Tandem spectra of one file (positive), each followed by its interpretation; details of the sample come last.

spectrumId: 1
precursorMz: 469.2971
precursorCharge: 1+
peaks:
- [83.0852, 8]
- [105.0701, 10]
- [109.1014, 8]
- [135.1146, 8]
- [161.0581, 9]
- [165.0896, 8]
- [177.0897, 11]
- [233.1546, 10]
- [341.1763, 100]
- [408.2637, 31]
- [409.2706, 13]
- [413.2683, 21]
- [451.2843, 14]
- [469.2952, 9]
Small ions: 109.1014 C8H13+, 105.0701 C8H9+, 83.0852 C6H11+. It comes off at 10.4 min.

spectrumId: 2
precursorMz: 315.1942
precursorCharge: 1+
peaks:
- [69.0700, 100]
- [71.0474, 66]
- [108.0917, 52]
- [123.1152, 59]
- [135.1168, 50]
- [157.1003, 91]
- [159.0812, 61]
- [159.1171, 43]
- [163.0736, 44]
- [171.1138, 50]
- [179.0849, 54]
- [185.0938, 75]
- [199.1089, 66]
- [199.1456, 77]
Composition C20H27O3+; not identified further. Much of the strong signal is not assigned to this ion. It comes off at 10.4 min.

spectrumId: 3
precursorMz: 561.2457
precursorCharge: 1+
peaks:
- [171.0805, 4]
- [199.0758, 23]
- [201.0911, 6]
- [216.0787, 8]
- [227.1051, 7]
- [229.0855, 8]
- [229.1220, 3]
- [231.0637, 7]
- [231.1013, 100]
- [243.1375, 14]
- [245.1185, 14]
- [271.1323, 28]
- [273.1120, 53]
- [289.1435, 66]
Ranked ion formulas (unconfirmed): C25H41N2O10S+ 0.33. It comes off at 10.4 min.

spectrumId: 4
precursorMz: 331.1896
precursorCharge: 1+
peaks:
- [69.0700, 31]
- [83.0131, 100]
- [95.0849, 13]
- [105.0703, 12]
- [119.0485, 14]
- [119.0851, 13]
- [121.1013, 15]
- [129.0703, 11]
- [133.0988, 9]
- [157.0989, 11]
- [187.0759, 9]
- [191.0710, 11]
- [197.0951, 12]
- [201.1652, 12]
C20H27O4+; most likely C20H26O4 as [M+H]+. No structure assigned. Confidence 0.74. It comes off at 10.4 min.
Annotated peaks: 191.0710: C11H11O3+; 187.0759: C12H11O2+; 129.0703: C10H9+; 121.1013: C9H13+; 119.0851: C9H11+; 119.0485: C8H7O+; 105.0703: C8H9+; 95.0849: C7H11+; 83.0131: C4H3O2+; 69.0700: C5H9+

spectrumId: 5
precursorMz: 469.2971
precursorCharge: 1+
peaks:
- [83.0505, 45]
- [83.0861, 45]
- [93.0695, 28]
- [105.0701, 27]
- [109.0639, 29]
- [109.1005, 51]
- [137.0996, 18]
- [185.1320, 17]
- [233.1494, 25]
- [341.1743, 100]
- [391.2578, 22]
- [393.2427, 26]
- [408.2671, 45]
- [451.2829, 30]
Small ions: 109.1005 C8H13+, 105.0701 C8H9+, 93.0695 C7H9+, 83.0861 C6H11+. It comes off at 10.4 min.

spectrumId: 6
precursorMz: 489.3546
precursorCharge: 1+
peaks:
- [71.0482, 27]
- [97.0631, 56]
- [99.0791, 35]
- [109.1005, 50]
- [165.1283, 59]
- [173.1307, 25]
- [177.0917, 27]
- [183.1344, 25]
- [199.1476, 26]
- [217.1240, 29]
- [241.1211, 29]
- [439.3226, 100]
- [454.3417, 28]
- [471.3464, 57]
Composition C30H49O5+; not identified further. It comes off at 10.4 min.

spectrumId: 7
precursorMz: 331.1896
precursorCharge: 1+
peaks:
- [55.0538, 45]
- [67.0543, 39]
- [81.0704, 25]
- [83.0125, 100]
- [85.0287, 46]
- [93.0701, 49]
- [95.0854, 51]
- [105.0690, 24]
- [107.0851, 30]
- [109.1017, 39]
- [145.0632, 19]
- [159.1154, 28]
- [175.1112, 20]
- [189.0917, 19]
C20H27O4+; most likely C20H26O4 as [M+H]+. No structure assigned. Confidence 0.75. It comes off at 10.5 min.
Annotated peaks: 189.0917: C12H13O2+; 175.1112: C12H15O+; 109.1017: C8H13+; 107.0851: C8H11+; 105.0690: C8H9+; 95.0854: C7H11+; 93.0701: C7H9+; 85.0287: C4H5O2+; 83.0125: C4H3O2+; 81.0704: C6H9+; 67.0543: C5H7+; 55.0538: C4H7+

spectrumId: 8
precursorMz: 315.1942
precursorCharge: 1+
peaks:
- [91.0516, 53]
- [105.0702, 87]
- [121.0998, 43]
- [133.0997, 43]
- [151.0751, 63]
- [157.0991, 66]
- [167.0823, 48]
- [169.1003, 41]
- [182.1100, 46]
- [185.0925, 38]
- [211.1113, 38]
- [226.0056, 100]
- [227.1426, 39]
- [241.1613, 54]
Composition C20H27O3+; not identified further. It comes off at 10.5 min.

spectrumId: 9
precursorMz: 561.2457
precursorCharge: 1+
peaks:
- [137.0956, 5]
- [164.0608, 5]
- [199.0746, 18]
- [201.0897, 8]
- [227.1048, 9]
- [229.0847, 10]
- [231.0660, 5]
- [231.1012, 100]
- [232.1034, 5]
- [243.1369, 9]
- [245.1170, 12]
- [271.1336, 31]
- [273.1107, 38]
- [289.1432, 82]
Ranked ion formulas (unconfirmed): C30H39N2NaO5P+ 0.11. It comes off at 10.5 min.

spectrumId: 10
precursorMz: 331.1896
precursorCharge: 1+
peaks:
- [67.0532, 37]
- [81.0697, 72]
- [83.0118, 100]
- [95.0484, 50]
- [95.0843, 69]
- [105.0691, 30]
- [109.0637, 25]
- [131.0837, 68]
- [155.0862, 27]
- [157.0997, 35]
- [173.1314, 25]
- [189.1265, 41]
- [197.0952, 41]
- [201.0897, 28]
C20H27O4+; most likely C20H26O4 as [M+H]+. No structure assigned. It comes off at 10.5 min.

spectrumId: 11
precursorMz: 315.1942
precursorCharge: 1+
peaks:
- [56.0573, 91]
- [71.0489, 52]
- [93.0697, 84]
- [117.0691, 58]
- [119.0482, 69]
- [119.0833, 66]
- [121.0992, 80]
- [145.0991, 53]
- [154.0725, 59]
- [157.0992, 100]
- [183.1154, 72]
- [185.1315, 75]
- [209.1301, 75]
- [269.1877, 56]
C20H27O3+; most likely C20H26O3 as [M+H]+. No structure assigned. It comes off at 10.5 min.

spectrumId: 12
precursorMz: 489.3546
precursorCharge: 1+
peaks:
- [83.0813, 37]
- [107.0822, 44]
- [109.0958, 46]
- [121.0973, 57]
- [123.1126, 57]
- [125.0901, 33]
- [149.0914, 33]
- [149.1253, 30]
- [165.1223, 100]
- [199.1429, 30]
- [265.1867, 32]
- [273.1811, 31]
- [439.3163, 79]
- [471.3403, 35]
Best ion formula, uncertain: C30H49O5+. Much of the strong signal is not assigned to this ion. It comes off at 10.5 min.

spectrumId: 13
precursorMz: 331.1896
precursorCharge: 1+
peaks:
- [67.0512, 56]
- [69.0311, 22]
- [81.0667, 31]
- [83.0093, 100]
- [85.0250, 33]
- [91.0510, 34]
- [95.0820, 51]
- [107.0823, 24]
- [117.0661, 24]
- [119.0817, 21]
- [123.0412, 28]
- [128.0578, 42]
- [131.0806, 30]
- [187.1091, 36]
Best ion formula, uncertain: C20H27O4+. Much of the strong signal is not assigned to this ion. It comes off at 10.5 min.

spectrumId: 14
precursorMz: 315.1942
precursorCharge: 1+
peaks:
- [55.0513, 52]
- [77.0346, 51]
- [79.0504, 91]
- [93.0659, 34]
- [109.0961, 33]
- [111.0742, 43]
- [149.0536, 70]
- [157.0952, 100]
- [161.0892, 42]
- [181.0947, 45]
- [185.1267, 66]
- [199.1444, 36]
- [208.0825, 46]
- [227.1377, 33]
Composition C20H27O3+; not identified further. A better scan would help confirm this. Much of the strong signal is not assigned to this ion. It comes off at 10.5 min.

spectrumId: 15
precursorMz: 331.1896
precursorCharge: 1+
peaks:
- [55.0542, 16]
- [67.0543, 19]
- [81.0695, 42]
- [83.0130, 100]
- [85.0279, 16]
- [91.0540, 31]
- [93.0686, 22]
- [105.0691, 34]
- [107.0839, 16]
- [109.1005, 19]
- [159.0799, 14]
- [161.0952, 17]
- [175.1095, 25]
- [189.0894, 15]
C20H27O4+; most likely C20H26O4 as [M+H]+. No structure assigned. Confidence 0.72. It comes off at 10.5 min.
Annotated peaks: 161.0952: C11H13O+; 159.0799: C11H11O+; 109.1005: C8H13+; 105.0691: C8H9+; 91.0540: C7H7+; 85.0279: C4H5O2+; 83.0130: C4H3O2+; 81.0695: C6H9+; 67.0543: C5H7+; 55.0542: C4H7+

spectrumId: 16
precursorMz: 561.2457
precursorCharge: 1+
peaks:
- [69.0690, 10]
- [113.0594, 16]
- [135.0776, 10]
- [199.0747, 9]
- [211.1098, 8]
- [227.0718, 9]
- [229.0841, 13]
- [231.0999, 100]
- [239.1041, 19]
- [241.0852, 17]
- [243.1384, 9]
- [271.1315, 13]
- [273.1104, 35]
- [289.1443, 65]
Ranked ion formulas (unconfirmed): C28H42NaO8S+ 0.10. It comes off at 10.5 min.

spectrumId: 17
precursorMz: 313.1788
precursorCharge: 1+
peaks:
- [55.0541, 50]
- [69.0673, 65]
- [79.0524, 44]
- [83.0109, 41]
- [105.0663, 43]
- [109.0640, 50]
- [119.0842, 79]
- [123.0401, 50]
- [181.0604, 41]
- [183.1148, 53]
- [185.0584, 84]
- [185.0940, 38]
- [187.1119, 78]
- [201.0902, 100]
Composition C20H25O3+; not identified further. It comes off at 10.5 min.

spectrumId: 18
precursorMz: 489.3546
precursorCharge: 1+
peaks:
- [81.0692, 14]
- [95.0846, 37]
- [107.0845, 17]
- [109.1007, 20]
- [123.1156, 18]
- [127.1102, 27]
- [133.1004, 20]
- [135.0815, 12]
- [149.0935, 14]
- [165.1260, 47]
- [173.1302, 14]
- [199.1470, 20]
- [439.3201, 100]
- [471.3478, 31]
Composition C30H49O5+; not identified further. It comes off at 10.5 min.

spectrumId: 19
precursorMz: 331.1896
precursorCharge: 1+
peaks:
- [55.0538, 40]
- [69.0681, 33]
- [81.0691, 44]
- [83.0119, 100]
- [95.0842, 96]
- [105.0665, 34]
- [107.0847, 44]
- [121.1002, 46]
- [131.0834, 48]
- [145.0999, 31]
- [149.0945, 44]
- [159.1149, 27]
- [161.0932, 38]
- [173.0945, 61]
Composition C20H27O4+; not identified further. A better scan would help confirm this. It comes off at 10.5 min.

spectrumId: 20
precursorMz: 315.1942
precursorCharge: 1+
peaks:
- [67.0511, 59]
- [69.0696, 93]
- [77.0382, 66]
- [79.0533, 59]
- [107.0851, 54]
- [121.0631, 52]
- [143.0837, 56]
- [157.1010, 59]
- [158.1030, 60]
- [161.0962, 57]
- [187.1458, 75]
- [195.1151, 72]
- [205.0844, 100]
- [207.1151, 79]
Composition C20H27O3+; not identified further. Much of the strong signal is not assigned to this ion. It comes off at 10.5 min.

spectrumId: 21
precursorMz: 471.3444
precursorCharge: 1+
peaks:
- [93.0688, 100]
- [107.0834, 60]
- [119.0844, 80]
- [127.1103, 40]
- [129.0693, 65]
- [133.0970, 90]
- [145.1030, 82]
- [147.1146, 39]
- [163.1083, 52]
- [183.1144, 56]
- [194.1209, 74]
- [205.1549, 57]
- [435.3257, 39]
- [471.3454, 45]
Composition C30H47O4+; not identified further. Much of the strong signal is not assigned to this ion. It comes off at 10.5 min.

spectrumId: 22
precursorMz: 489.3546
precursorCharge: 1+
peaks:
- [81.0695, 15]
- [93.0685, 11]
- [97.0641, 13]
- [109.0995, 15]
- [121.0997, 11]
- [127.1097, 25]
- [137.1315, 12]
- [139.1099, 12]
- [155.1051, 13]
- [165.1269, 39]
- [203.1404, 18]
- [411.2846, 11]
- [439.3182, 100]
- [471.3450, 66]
Best ion formula, uncertain: C30H49O5+. It comes off at 10.5 min.

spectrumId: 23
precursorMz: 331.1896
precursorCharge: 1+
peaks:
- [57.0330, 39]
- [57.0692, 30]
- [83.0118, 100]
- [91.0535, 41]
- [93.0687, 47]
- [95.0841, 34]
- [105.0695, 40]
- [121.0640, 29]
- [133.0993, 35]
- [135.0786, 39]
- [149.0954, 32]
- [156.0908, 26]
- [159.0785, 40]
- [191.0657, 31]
C20H27O4+; most likely C20H26O4 as [M+H]+. No structure assigned. It comes off at 10.5 min.

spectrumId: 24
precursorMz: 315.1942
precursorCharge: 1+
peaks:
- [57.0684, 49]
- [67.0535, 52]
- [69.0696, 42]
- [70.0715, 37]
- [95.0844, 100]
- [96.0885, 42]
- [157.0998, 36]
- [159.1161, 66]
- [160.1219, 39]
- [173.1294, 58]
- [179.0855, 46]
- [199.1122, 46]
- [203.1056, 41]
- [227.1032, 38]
Composition C20H27O3+; not identified further. Much of the strong signal is not assigned to this ion. It comes off at 10.6 min.

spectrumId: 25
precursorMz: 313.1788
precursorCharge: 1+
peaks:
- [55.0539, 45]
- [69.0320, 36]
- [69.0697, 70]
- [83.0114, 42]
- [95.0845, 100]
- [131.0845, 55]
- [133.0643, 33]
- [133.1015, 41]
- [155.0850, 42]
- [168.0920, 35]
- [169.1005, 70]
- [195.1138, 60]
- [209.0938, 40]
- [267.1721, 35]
Composition C20H25O3+; not identified further. It comes off at 10.6 min.

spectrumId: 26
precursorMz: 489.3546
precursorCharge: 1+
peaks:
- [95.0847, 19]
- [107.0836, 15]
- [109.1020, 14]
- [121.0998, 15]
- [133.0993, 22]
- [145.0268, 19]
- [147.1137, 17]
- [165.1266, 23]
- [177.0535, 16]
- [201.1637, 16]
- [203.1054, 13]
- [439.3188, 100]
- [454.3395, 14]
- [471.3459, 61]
Composition C30H49O5+; not identified further. It comes off at 10.6 min.

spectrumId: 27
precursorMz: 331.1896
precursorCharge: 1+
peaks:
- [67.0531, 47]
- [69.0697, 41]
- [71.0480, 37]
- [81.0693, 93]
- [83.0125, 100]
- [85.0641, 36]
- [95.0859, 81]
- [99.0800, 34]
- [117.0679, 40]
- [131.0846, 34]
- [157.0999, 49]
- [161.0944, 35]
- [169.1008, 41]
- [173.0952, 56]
C20H27O4+; most likely C20H26O4 as [M+H]+. No structure assigned. It comes off at 10.6 min.

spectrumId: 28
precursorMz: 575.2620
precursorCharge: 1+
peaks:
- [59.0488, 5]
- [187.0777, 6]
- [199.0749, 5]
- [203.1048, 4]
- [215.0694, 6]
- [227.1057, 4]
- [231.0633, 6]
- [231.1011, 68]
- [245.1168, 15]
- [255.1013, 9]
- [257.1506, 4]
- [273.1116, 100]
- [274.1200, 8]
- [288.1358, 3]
Best ion formula, uncertain: C34H39O8+. Confidence 0.55. It comes off at 10.6 min.
Annotated peaks: 273.1116: C16H17O4+; 255.1013: C16H15O3+; 245.1168: C15H17O3+; 231.1011: C14H15O3+; 215.0694: C13H11O3+; 199.0749: C13H11O2+; 59.0488: C3H7O+

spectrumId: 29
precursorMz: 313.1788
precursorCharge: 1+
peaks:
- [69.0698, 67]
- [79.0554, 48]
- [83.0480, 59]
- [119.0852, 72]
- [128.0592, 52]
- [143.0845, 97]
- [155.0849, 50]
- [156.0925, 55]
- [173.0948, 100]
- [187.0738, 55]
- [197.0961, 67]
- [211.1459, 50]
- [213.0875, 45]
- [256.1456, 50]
Composition C20H25O3+; not identified further. It comes off at 10.6 min.

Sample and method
Organism: Sandwithia guyanensis
MS platform: 6520 Quadrupole Time-of-Flight LC/MS
Preparation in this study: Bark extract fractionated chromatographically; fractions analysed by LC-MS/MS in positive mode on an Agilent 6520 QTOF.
Material: bark
Fraction: F9
Data set: Sandwithia guyanensis extract and fractions
